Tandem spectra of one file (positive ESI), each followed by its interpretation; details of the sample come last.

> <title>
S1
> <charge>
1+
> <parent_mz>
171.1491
(55.0550; 1)
(72.0451; 23) C3H6NO+ (loss of C6H13N)
(83.0861; 5) C6H11+ (loss of C3H8N2O)
(89.0715; 46) C3H9N2O+ (loss of C6H10)
(100.1126; 4) C6H14N+ (loss of C3H5NO)
(130.1593; 2)
(171.1491; 100) precursor
Call: Ion C9H19N2O+, likely [M+H]+ of C9H18N2O; structure open. tR 12.4 min.
Chance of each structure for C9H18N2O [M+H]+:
- 3-Cyclohexyl-1,1-dimethylurea, CN(C)C(=O)NC1CCCCC1, p=28%
- other, p=72%

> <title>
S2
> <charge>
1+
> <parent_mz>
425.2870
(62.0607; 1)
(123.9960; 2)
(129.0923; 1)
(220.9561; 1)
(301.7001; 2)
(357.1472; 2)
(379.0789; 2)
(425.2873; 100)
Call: Ion formula probably C22H42NaO6+. A better scan would help confirm this. tR 12.4 min.

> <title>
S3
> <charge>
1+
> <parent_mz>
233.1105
(69.0454; 4) C3H5N2+
(83.0861; 2) C6H11+
(151.0325; 33) C7H7N2S+ (loss of C6H10)
(151.1232; 6) C9H15N2+ (loss of C4H2S)
(191.0927; 2)
(220.8981; 2)
(220.9203; 4)
(220.9406; 5)
(220.9526; 6)
(233.1108; 100) precursor
Call: Ion C13H17N2S+, likely [M+H]+ of C13H16N2S; structure open. tR 12.4 min.
Chance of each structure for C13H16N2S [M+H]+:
- N-Cyclohexyl-1,3-benzothiazol-2-amine, c1ccc2sc(NC3CCCCC3)nc2c1, p=16%
- other, p=84%

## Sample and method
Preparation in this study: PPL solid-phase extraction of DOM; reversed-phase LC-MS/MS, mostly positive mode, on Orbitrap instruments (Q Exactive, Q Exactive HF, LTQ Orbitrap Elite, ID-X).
Run type: pooled QC
Method: laboratory 8
Study: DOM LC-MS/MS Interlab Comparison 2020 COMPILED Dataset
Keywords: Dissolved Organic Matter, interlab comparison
